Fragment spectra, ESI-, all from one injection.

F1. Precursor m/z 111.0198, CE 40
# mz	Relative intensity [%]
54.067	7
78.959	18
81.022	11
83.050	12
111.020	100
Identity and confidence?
Ion C4H3N2O2-, likely [M-H]- of C4H4N2O2; structure open. The spectrum may be mixed. Observed at 24.4 min.

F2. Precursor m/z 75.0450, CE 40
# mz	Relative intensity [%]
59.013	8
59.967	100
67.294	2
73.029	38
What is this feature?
Ion C3H7O2-, likely [M-H]- of C3H8O2; structure open. The spectrum may be mixed. Observed at 24.2 min.

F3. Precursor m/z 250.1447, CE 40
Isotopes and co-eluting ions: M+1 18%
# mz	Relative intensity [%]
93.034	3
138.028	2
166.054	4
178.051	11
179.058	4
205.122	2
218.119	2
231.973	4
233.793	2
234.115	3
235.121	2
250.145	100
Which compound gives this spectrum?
Ion C14H20NO3-, likely [M-H]- of C14H21NO3; structure open. Estimated probability 0.89. Observed at 24.3 min.
Peak formulas, by exact mass: 93.034: C6H5O-; 178.051: C9H8NO3- loss of C5H12; 179.058: C9H9NO3-•; 205.122: C13H17O2- loss of CH3NO; 218.119: C13H16NO2- loss of CH4O; 235.121: C13H17NO3-•; 250.145: precursor

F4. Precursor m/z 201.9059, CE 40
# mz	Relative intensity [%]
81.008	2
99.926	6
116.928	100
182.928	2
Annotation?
Reads as inorganic or metal-containing ion. Estimated probability 0.65. Observed at 24.3 min.

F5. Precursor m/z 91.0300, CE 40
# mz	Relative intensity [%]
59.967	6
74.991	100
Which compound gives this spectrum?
Best ion formula, uncertain: C5H3N2-. Another ion of the same compound would help confirm this. Much of the strong signal is not assigned to this ion. The spectrum may be mixed. Observed at 24.2 min.

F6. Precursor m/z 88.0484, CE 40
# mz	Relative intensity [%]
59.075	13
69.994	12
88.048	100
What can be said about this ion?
Best ion formula, uncertain: C4H7O2-. The selected precursor is its M+1 isotope peak. The spectrum may be mixed. Observed at 24.2 min.

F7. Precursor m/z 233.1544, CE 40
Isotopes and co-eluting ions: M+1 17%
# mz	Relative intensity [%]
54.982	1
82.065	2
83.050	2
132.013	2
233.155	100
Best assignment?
Ion formula C15H21O2-; adduct and structure open. Observed at 24.1 min.

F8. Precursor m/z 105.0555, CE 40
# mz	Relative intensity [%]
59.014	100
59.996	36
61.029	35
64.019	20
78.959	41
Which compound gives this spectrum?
[M-H]- of C4H10O3; a weak lead is Diethylene glycol, OCCOCCO or something close to it. Estimated probability 0.51. Observed at 24.6 min.
Ranked candidates for C4H10O3 [M-H]-: Diethylene glycol, OCCOCCO 0.47; other 0.53
Peak formulas, by exact mass: 59.014: C2H3O2- loss of C2H6O; 61.029: C2H5O2- loss of C2H4O

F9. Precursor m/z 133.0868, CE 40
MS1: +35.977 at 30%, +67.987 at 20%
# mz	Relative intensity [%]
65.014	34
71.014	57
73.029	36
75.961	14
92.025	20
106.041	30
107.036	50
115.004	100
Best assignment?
Best ion formula, uncertain: C6H13O3-. Observed at 24.6 min.

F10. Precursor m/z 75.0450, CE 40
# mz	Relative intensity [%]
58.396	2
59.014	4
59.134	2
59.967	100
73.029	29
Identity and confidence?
Ion C3H7O2-, likely [M-H]- of C3H8O2; structure open. The spectrum may be mixed. Observed at 23.6 min.

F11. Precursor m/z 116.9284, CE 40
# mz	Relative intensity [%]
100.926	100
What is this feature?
Reads as inorganic or metal-containing ion. Estimated probability 0.80. Observed at 24.2 min.

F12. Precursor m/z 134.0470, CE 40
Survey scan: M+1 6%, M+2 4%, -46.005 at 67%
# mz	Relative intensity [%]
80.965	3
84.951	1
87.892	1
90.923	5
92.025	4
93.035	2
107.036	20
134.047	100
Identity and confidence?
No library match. Candidate ion formulas, none certain: C5H4N5- 0.81. Under C5H4N5-: fragment formulas: 107.036 C4H3N4-, 92.025 C4H2N3-. Precursor loses HCN to 107.036. Observed at 24.1 min.

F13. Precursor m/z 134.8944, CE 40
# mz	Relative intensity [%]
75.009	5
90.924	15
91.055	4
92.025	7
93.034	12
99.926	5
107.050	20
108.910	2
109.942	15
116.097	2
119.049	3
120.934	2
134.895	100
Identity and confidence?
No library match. Formula: undetermined. The spectrum may be mixed. Observed at 23.6 min.

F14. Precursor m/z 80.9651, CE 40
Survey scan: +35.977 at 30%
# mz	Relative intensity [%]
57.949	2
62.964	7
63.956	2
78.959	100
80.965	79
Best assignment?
Reads as inorganic or metal-containing ion. Estimated probability 0.65. Observed at 24.1 min.

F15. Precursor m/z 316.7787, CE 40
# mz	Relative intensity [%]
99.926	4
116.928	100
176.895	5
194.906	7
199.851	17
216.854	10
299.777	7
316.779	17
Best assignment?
Reads as inorganic or metal-containing ion. Estimated probability 0.80. Observed at 24.3 min.

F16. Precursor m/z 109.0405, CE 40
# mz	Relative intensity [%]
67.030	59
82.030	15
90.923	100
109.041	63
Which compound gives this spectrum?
Ion C5H5N2O-, likely [M-H]- of C5H6N2O; structure open. The spectrum may be mixed. Observed at 24.0 min.

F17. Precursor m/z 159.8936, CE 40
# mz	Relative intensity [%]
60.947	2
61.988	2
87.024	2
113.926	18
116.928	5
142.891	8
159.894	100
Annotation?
Reads as inorganic or metal-containing ion. Estimated probability 0.80. Observed at 24.1 min.

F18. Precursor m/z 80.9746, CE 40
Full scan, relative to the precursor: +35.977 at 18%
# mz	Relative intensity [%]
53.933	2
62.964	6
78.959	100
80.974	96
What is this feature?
Reads as inorganic or metal-containing ion. Estimated probability 0.65. Observed at 24.3 min.

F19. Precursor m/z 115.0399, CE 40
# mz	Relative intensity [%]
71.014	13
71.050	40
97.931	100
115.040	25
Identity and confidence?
Ion C5H7O3-, likely [M-H]- of C5H8O3; structure open. The spectrum may be mixed. Observed at 24.3 min.

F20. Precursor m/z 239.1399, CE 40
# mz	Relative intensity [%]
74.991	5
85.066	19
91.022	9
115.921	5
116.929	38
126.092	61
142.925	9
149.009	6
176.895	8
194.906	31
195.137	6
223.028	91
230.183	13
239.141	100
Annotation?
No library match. Formula: undetermined. Small ions: 126.092 C7H12NO-, 85.066 C5H9O-. The spectrum may be mixed. Observed at 24.3 min.

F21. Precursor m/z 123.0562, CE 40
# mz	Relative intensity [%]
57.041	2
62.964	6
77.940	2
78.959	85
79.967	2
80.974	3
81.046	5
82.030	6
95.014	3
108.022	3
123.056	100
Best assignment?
Ion C6H7N2O-, likely [M-H]- of C6H8N2O; structure open. The spectrum may be mixed. Observed at 24.0 min.

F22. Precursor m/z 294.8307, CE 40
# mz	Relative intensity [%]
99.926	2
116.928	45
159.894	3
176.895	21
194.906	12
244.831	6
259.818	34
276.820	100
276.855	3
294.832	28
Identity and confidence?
Reads as inorganic or metal-containing ion. Estimated probability 0.80. Observed at 24.0 min.

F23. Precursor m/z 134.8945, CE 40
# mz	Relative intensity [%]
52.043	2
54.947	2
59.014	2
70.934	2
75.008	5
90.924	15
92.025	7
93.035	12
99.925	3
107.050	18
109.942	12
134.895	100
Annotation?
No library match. Formula: undetermined. The spectrum may be mixed. Observed at 24.5 min.

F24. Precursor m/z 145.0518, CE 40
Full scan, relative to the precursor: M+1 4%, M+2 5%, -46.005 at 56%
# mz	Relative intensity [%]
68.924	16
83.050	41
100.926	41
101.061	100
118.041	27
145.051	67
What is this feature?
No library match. Formula: undetermined. Precursor loses HCN to 118.041. Small ions: 118.041 C6H4N3-, 101.061 C5H9O2-, 83.050 C5H7O-. Observed at 24.0 min.

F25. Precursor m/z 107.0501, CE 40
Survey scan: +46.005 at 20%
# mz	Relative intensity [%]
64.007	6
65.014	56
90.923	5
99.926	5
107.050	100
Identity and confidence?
Ion formula C7H7O-; adduct and structure open. May be an in-source fragment. Observed at 24.0 min.

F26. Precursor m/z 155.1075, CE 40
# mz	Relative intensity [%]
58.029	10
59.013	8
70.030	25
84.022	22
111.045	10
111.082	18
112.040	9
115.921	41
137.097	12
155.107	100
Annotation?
Ion C9H15O2-, likely [M-H]- of C9H16O2; structure open. The spectrum may be mixed. Observed at 24.0 min.

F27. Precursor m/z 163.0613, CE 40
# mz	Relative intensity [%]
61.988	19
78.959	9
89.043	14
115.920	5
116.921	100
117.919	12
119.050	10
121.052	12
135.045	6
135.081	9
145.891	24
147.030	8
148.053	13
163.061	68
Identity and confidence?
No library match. Formula: undetermined. Small ions: 147.030 C5H7O5-, 121.052 C5H5N4-. The spectrum may be mixed. Observed at 24.1 min.

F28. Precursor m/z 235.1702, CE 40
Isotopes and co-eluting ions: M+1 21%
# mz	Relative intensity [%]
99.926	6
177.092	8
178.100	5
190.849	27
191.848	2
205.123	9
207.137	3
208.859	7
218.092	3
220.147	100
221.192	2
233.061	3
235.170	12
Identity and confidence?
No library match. Candidate ion formulas, none certain: C15H23O2- 0.73. The first would be C15H24O2 as [M-H]-. Under C15H23O2-: assigned ions: 205.123 C13H17O2-, 177.092 C11H13O2-. Observed at 24.2 min.

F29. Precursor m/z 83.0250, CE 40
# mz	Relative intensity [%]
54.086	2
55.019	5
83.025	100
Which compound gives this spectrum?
Ion formula C3H3N2O-; adduct and structure open. This scan alone may not settle the call. Observed at 24.4 min.

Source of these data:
Acquired on: Thermo Q Exactive HF-X Orbitrap
Sample metadata: run type: pooled QC; method: data-dependent MS/MS, negative mode; material: Brain; chromatography: HILIC; SeQuant ZIC- pHILIC (150 x 2.1mm,5um)
Project: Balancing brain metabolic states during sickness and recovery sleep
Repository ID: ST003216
